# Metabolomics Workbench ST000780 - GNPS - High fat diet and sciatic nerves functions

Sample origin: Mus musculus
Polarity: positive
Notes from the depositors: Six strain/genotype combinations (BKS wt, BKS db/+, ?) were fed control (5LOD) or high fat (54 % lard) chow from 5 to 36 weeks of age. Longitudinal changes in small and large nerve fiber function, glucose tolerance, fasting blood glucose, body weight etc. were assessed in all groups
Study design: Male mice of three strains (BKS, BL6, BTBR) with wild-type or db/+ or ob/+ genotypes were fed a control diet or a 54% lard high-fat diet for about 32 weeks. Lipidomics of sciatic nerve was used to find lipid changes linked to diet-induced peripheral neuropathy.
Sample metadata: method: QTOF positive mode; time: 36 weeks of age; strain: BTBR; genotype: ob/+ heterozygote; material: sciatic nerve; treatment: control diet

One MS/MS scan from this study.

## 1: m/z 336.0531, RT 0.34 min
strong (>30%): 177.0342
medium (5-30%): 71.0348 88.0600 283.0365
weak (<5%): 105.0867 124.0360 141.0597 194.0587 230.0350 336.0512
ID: Reads as inorganic or metal-containing ion. This scan alone may not settle the call. Estimated probability 0.78.
